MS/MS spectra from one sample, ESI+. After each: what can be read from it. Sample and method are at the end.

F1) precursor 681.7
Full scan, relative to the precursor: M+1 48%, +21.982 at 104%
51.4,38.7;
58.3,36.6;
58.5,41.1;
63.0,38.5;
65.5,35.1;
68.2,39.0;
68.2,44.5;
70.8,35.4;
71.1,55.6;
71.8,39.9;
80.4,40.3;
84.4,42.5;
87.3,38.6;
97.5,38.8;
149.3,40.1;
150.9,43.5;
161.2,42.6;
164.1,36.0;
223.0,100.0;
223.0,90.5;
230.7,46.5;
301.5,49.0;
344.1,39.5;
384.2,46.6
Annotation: Ion formula C42H85N2O4+; adduct and structure open. This scan alone may not settle the call. Retention 20.5 min. Energy setting: 30.

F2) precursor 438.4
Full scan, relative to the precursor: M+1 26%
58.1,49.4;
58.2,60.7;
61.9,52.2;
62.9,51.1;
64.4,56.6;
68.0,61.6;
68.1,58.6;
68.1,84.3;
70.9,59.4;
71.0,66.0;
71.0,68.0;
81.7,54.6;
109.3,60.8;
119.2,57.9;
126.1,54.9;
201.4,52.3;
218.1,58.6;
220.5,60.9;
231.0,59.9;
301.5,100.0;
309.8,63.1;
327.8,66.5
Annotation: Ion formula C23H52NO6+; adduct and structure open. This scan alone may not settle the call. Retention 20.5 min. Energy setting: 30.

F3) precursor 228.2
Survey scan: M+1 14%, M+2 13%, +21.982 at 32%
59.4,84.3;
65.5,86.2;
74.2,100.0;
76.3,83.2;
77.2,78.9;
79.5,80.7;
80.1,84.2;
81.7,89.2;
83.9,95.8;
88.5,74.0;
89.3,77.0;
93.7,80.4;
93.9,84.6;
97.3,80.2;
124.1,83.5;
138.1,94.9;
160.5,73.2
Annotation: Ion formula C13H26NO2+; adduct and structure open. This scan alone may not settle the call. Retention 20.5 min. Energy setting: 30.

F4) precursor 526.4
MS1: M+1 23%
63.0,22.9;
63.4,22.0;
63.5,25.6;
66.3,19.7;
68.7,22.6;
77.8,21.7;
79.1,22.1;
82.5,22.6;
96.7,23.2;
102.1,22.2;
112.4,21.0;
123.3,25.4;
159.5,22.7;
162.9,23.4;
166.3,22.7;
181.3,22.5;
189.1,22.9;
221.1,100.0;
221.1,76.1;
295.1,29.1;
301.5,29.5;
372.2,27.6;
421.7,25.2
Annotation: Ion formula C27H60NO8+; adduct and structure open. This scan alone may not settle the call. Retention 20.5 min. Energy setting: 30.

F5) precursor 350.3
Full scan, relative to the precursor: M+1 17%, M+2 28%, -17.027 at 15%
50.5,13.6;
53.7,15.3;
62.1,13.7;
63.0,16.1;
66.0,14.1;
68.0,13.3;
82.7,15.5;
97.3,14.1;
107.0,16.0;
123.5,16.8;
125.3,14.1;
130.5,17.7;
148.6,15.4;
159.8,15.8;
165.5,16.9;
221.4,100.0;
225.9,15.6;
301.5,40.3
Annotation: Tentative composition C19H44NO4+. This scan alone may not settle the call. Retention 20.5 min. Energy setting: 30.

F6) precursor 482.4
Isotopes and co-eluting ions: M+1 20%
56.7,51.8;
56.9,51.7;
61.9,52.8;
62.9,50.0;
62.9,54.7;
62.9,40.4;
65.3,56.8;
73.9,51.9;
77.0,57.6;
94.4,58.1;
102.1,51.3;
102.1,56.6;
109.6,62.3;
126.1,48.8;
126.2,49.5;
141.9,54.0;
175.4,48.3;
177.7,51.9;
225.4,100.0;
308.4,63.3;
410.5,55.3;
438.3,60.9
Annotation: Ion formula C25H56NO7+; adduct and structure open. This scan alone may not settle the call. Retention 20.5 min. Energy setting: 30.

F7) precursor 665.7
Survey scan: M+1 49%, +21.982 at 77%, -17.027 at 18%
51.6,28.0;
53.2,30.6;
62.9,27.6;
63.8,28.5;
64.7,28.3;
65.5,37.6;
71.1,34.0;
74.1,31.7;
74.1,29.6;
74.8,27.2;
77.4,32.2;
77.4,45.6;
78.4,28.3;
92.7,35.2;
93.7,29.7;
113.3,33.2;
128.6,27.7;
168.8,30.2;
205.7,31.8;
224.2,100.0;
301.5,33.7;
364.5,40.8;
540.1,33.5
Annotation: Tentative composition C42H85N2O3+. This scan alone may not settle the call. Retention 20.5 min. Energy setting: 30.

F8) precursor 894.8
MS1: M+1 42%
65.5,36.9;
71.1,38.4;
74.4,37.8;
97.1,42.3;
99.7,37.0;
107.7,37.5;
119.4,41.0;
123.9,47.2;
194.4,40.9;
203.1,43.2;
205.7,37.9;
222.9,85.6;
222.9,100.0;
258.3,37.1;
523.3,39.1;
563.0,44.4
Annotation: Tentative composition C55H101NNaO6+. Another ion of the same compound would help confirm this. Retention 20.5 min. Energy setting: 30.

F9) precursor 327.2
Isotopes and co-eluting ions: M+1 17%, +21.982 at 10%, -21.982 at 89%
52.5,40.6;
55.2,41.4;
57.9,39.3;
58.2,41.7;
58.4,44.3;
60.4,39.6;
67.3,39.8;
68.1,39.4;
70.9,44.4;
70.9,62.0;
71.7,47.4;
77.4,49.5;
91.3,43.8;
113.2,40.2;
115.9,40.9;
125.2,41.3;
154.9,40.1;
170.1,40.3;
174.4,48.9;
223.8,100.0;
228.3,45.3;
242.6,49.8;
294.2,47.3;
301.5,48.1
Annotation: Ion formula C17H36NaO4+; adduct and structure open. Another ion of the same compound would help confirm this. Retention 20.5 min. Energy setting: 30.

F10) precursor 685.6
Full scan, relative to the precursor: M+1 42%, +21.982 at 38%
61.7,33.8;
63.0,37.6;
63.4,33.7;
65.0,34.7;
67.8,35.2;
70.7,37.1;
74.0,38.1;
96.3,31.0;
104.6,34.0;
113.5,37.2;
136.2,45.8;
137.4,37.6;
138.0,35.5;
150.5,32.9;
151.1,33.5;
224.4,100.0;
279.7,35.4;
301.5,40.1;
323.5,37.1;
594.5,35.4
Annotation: Tentative composition C44H81N2O3+. This scan alone may not settle the call. Retention 20.5 min. Energy setting: 30.

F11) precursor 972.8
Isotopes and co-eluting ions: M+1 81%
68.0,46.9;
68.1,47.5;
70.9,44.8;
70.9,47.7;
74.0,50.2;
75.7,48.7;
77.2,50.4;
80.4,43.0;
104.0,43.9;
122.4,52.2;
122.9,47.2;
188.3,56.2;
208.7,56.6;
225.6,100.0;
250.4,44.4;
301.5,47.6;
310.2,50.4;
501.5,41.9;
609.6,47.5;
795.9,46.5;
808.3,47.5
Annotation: Tentative composition C61H107NNaO6+. Another ion of the same compound would help confirm this. Retention 20.5 min. Energy setting: 30.

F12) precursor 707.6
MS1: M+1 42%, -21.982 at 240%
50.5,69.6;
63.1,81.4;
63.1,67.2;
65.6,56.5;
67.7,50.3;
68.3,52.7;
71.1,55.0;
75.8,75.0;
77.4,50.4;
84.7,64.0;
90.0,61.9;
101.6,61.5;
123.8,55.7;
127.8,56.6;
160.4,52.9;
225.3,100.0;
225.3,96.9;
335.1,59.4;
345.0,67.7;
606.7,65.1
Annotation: Tentative composition C44H80N2NaO3+. Another ion of the same compound would help confirm this. Retention 20.5 min. Energy setting: 30.

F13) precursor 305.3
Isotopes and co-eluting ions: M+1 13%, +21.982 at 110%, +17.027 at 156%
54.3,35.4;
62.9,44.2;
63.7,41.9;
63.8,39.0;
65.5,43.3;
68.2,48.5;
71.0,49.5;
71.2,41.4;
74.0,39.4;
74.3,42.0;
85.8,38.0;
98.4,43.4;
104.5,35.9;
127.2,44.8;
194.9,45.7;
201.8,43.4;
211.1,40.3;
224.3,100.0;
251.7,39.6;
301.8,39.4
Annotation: Ion formula C17H37O4+; adduct and structure open. This scan alone may not settle the call. Retention 20.5 min. Energy setting: 30.

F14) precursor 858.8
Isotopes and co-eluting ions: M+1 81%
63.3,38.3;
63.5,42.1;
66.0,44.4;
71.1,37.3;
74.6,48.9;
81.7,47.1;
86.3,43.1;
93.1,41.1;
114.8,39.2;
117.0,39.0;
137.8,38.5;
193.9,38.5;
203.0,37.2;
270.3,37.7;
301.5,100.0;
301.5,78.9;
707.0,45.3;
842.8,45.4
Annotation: Ion formula C52H101NNaO6+; adduct and structure open. Another ion of the same compound would help confirm this. Retention 20.5 min. Energy setting: 30.

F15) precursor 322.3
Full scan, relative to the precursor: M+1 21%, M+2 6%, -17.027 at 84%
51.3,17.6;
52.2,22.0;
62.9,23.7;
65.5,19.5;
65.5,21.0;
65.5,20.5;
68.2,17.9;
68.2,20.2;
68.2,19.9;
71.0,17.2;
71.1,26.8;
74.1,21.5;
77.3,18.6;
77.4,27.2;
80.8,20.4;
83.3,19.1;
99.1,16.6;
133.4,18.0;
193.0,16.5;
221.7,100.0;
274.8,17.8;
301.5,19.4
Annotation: Ion formula C17H40NO4+; adduct and structure open. This scan alone may not settle the call. Retention 20.6 min. Energy setting: 30.

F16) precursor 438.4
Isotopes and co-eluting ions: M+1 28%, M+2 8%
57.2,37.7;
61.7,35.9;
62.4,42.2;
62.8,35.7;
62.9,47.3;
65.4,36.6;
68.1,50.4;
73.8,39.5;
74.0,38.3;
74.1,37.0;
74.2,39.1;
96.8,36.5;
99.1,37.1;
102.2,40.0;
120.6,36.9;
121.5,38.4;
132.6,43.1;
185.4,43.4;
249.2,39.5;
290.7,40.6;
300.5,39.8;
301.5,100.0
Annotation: Ion formula C23H52NO6+; adduct and structure open. This scan alone may not settle the call. Retention 20.6 min. Energy setting: 30.

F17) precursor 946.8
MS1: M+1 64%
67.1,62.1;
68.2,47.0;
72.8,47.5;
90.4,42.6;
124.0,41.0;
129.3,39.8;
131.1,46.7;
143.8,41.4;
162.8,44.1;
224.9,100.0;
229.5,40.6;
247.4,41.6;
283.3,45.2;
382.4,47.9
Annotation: Ion formula C59H105NNaO6+; adduct and structure open. Another ion of the same compound would help confirm this. Retention 20.6 min. Energy setting: 30.

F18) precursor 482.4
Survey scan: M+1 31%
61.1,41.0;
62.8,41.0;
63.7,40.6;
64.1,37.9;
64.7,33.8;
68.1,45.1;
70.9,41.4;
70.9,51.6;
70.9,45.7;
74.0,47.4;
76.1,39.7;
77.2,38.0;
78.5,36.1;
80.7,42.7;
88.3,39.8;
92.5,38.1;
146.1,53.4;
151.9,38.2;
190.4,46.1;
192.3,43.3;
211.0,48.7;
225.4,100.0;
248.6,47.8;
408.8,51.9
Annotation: Ion formula C25H56NO7+; adduct and structure open. This scan alone may not settle the call. Retention 20.6 min. Energy setting: 30.

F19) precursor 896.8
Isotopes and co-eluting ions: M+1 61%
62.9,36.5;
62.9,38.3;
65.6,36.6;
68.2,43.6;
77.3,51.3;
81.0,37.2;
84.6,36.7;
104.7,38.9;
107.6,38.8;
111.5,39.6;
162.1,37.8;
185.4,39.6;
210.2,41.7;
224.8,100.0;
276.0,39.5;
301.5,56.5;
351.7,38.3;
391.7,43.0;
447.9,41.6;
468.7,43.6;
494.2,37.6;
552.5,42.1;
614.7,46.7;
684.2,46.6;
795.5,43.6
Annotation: Ion formula C55H103NNaO6+; adduct and structure open. Another ion of the same compound would help confirm this. Retention 20.6 min. Energy setting: 30.

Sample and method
MS platform: Thermo Q Exactive HF-X Orbitrap
Sample: run type: pooled QC; method: reversed phase C30, polarity switching; chromatography: Reversed phase; Thermo Accucore C30 (150 x 2.1 mm, 2.6 µm); material: Blood (plasma); sec fraction: QC Pool; sample source: Plasma VLDL Fraction
Title: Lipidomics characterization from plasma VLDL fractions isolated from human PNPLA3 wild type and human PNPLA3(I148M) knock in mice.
